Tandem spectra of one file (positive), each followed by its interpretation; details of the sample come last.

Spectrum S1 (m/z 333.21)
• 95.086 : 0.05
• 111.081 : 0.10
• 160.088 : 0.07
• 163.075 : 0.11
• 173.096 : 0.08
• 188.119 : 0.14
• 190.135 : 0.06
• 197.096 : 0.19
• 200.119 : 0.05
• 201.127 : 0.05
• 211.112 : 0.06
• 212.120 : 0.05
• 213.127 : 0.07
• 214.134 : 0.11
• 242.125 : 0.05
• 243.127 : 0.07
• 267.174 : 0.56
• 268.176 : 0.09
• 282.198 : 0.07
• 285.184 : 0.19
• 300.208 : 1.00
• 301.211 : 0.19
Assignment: Probably not a sample metabolite as such: calcium adduct ion, CaC16H36NOCl+. (p = 0.57). Eluted at 3.9 min.

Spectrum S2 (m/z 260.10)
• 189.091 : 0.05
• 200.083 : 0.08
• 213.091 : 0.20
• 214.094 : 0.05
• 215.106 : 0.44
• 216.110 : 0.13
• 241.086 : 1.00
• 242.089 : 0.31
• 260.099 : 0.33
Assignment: C15H15O4+; most likely C15H14O4 as [M+H]+. No structure assigned. The selected precursor is its M+1 isotope peak. (p = 0.85). Eluted at 4.1 min.

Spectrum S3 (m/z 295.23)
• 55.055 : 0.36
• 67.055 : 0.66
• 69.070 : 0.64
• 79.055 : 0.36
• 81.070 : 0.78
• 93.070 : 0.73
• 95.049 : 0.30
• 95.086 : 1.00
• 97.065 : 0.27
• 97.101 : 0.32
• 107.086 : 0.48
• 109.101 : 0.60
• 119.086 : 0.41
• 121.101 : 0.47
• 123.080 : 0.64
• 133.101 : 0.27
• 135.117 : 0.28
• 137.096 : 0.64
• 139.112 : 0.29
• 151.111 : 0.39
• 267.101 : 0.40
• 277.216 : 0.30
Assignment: Small ions: 95.086 C7H11+, 95.049 C6H7O+, 93.070 C7H9+, 81.070 C6H9+, 79.055 C6H7+, 69.070 C5H9+, 67.055 C5H7+, 55.055 C4H7+. Eluted at 3.9 min.

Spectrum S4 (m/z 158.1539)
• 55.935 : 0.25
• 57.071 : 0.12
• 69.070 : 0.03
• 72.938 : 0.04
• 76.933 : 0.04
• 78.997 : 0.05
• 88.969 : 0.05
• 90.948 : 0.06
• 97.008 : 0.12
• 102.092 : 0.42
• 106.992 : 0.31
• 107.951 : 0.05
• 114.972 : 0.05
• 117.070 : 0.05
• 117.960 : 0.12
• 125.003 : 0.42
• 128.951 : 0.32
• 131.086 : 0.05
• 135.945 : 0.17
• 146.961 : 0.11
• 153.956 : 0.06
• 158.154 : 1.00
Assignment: Small ions: 102.092 C5H12NO+, 69.070 C5H9+, 57.071 C4H9+. Eluted at 3.9 min.

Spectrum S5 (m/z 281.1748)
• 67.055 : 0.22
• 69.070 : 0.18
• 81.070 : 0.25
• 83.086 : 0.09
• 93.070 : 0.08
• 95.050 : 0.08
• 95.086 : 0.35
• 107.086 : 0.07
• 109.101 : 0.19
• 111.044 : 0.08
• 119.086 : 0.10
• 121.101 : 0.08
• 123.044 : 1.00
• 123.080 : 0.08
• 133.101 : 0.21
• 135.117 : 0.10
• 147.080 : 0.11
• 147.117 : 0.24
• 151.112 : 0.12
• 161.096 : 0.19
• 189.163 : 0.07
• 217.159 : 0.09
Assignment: Small ions: 151.112 C10H15O+, 147.117 C11H15+, 123.080 C8H11O+, 123.044 C7H7O2+, 119.086 C9H11+, 111.044 C6H7O2+, 109.101 C8H13+, 107.086 C8H11+, 95.086 C7H11+, 95.050 C6H7O+, 93.070 C7H9+, 83.086 C6H11+, 81.070 C6H9+, 69.070 C5H9+, 67.055 C5H7+. Eluted at 3.9 min.

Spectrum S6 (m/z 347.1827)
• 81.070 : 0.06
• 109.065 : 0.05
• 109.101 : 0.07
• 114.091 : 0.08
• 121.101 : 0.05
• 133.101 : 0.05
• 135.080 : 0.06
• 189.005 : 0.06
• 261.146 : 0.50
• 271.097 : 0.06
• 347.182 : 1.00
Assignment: Small ions: 114.091 C6H12NO+, 109.101 C8H13+, 109.065 C7H9O+, 81.070 C6H9+. Eluted at 4.1 min.

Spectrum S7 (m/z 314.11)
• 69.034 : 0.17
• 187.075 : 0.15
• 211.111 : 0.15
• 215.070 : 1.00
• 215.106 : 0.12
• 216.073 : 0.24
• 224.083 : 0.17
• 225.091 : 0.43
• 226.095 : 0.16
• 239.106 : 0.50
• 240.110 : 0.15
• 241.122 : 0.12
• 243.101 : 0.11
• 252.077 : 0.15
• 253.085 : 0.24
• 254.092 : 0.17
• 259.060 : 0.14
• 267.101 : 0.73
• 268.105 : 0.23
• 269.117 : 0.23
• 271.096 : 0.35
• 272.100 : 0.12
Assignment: C18H17O5+; most likely C18H16O5 as [M+H]+. No structure assigned. The selected precursor is its M+1 isotope peak. (p = 0.73). Eluted at 3.9 min.

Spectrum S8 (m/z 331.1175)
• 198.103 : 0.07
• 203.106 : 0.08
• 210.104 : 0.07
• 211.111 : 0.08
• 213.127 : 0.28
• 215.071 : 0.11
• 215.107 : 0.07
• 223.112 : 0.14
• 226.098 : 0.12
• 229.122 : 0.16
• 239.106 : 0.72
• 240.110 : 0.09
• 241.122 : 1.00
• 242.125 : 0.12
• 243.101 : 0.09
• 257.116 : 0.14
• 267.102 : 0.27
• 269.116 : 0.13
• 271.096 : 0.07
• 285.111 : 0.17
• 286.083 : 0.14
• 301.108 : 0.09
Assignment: Not annotated. Eluted at 4.0 min.

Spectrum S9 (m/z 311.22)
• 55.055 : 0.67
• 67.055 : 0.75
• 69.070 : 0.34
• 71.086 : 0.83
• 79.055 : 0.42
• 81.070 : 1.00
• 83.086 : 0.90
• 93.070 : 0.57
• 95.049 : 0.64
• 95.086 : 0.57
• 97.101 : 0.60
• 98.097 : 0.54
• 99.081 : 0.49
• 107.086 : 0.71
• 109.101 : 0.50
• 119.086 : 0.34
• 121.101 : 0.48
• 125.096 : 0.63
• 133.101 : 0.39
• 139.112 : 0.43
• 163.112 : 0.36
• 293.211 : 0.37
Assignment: Small ions: 125.096 C8H13O+, 119.086 C9H11+, 109.101 C8H13+, 107.086 C8H11+, 99.081 C6H11O+, 98.097 C6H12N+, 97.101 C7H13+, 95.086 C7H11+, 95.049 C6H7O+, 93.070 C7H9+, 83.086 C6H11+, 81.070 C6H9+, 79.055 C6H7+, 71.086 C5H11+, 69.070 C5H9+, 67.055 C5H7+, 55.055 C4H7+. Eluted at 3.9 min.

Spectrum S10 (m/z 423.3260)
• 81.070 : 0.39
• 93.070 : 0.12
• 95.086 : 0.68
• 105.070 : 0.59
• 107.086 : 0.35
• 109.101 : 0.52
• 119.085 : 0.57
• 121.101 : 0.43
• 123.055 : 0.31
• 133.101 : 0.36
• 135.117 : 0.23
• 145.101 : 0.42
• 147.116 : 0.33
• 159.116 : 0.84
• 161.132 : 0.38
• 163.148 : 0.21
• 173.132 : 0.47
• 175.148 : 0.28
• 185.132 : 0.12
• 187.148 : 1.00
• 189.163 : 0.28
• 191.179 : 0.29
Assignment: Small ions: 173.132 C13H17+, 163.148 C12H19+, 159.116 C12H15+, 145.101 C11H13+, 119.085 C9H11+, 109.101 C8H13+, 107.086 C8H11+, 105.070 C8H9+, 95.086 C7H11+, 93.070 C7H9+, 81.070 C6H9+. Eluted at 4.0 min.

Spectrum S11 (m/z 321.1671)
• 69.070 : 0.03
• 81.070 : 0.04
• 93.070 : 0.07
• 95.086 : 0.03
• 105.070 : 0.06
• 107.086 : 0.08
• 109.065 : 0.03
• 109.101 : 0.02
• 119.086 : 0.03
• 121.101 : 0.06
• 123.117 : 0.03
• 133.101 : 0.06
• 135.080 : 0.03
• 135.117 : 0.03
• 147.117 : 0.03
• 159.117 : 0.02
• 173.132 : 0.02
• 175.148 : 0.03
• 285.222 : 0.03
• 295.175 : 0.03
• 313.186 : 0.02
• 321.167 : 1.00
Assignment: Small ions: 159.117 C12H15+, 147.117 C11H15+, 135.080 C9H11O+, 123.117 C9H15+, 119.086 C9H11+, 109.101 C8H13+, 109.065 C7H9O+, 107.086 C8H11+, 105.070 C8H9+, 95.086 C7H11+, 93.070 C7H9+, 81.070 C6H9+, 69.070 C5H9+. Eluted at 3.9 min.

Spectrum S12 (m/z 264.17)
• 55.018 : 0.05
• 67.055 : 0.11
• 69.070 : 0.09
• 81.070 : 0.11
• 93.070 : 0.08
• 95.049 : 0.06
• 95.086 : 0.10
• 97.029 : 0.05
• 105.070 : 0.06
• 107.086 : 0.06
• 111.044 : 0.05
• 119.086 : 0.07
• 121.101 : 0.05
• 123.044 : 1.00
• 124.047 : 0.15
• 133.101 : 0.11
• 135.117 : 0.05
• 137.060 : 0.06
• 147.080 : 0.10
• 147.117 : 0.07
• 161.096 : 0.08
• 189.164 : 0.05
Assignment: Small ions: 147.117 C11H15+, 123.044 C7H7O2+, 119.086 C9H11+, 107.086 C8H11+, 105.070 C8H9+, 97.029 C5H5O2+, 95.086 C7H11+, 95.049 C6H7O+, 93.070 C7H9+, 81.070 C6H9+, 69.070 C5H9+, 67.055 C5H7+. Eluted at 3.9 min.

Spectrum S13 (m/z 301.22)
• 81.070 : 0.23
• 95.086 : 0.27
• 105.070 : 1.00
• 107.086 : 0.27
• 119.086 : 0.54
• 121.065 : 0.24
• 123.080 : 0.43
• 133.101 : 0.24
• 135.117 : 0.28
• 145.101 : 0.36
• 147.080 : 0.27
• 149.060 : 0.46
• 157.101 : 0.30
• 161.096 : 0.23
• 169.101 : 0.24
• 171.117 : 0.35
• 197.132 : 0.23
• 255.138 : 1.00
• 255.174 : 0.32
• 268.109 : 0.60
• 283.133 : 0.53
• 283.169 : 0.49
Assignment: Small ions: 95.086 C7H11+, 81.070 C6H9+. Eluted at 4.1 min.

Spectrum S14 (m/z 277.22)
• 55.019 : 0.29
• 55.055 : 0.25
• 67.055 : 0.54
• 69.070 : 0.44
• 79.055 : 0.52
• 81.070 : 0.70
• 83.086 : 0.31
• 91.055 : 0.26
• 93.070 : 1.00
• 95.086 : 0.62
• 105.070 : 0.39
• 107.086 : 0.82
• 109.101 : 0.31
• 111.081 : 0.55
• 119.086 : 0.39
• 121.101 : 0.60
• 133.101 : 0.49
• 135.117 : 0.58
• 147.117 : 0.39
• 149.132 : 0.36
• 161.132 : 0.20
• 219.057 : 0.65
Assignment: Small ions: 69.070 C5H9+, 67.055 C5H7+, 55.055 C4H7+, 55.019 C3H3O+. Eluted at 4.0 min.

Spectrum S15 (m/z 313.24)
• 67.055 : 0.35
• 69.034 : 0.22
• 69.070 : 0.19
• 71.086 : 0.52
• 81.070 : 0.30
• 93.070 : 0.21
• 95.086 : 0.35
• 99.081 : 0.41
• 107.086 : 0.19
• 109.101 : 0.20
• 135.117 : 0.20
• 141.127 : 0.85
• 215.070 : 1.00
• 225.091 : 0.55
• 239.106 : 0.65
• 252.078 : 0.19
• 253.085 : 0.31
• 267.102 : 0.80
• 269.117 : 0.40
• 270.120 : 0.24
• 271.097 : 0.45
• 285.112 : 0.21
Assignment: Small ions: 109.101 C8H13+, 107.086 C8H11+, 99.081 C6H11O+, 95.086 C7H11+, 93.070 C7H9+, 81.070 C6H9+, 71.086 C5H11+, 69.070 C5H9+, 69.034 C4H5O+, 67.055 C5H7+. Eluted at 4.1 min.

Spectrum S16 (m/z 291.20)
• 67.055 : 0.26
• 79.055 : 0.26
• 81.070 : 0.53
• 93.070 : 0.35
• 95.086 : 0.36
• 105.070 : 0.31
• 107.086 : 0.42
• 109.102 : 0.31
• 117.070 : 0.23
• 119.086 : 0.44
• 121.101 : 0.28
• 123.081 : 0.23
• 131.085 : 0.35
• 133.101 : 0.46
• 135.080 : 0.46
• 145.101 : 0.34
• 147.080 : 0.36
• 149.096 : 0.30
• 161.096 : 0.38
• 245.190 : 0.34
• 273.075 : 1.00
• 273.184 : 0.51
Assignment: Small ions: 81.070 C6H9+, 79.055 C6H7+, 67.055 C5H7+. Eluted at 3.9 min.

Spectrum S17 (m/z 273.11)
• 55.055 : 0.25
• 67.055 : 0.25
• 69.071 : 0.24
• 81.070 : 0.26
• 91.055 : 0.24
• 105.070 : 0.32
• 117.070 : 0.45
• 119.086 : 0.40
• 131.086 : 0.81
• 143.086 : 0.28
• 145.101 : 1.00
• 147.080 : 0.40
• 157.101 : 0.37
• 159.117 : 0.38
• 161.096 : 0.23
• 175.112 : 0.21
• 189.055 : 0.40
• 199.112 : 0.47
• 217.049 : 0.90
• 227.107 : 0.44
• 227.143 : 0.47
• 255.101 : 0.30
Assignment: Small ions: 159.117 C12H15+, 157.101 C12H13+, 145.101 C11H13+, 143.086 C11H11+, 131.086 C10H11+, 119.086 C9H11+, 117.070 C9H9+, 105.070 C8H9+, 91.055 C7H7+, 81.070 C6H9+, 69.071 C5H9+, 67.055 C5H7+, 55.055 C4H7+. Eluted at 4.0 min.

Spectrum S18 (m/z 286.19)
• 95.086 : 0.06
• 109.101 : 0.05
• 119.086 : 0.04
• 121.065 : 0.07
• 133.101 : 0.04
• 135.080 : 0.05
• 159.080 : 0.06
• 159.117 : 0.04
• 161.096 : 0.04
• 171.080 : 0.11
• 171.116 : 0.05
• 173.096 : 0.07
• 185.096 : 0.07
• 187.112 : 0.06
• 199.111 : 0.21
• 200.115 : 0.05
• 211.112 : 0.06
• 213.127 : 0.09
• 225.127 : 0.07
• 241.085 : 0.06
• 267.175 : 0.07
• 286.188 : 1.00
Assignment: Small ions: 159.117 C12H15+, 135.080 C9H11O+, 121.065 C8H9O+, 119.086 C9H11+, 109.101 C8H13+, 95.086 C7H11+. Eluted at 3.9 min.

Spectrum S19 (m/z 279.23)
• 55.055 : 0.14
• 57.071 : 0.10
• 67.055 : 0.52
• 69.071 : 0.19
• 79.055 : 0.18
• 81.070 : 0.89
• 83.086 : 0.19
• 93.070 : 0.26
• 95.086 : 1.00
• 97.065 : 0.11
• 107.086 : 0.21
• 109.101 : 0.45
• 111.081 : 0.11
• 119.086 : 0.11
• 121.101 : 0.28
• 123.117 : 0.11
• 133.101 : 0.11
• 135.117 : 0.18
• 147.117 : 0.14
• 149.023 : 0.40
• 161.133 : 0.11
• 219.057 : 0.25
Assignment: Small ions: 161.133 C12H17+, 147.117 C11H15+, 123.117 C9H15+, 119.086 C9H11+, 107.086 C8H11+, 83.086 C6H11+, 79.055 C6H7+, 69.071 C5H9+, 67.055 C5H7+, 57.071 C4H9+, 55.055 C4H7+. Eluted at 4.1 min.

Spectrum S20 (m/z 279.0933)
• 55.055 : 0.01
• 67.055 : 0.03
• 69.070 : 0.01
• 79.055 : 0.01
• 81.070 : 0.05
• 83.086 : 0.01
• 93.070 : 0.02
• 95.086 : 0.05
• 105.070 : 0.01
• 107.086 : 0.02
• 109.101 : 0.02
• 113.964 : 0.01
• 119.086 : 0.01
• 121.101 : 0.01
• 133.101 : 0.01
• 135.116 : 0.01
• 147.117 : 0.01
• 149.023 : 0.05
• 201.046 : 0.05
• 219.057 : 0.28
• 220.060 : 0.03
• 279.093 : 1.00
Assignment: Small ions: 67.055 C5H7+. Eluted at 4.0 min.

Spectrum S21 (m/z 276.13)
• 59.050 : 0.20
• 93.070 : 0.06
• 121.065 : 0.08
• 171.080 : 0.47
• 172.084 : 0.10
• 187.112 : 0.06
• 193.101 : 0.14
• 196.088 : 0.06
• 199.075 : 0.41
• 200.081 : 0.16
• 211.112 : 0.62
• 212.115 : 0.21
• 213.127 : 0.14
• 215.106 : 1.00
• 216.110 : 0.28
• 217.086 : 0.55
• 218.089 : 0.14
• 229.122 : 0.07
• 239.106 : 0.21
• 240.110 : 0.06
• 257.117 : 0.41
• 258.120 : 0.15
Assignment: Probably not a sample metabolite as such: calcium adduct ion, CaC11H26NO2S+. (p = 0.55). Eluted at 4.1 min.

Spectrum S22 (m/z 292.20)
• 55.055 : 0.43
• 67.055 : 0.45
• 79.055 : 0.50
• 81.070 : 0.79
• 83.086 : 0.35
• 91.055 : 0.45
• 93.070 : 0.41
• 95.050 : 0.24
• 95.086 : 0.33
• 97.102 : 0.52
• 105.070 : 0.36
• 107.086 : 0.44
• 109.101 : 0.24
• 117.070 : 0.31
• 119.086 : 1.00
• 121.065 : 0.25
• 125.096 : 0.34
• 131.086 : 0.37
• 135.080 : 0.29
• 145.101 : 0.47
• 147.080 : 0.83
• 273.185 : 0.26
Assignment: Best ion formula, uncertain: C18H27O3+. The selected precursor is its M+1 isotope peak. (p = 0.88). Eluted at 4.1 min.

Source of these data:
Source: Euphorbiaceae
MS platform: Q-Exactive Plus
Preparation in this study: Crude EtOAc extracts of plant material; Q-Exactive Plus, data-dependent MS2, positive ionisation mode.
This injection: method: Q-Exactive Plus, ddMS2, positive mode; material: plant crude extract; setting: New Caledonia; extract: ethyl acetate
Project: New Caledonian Euphorbiaceae part1
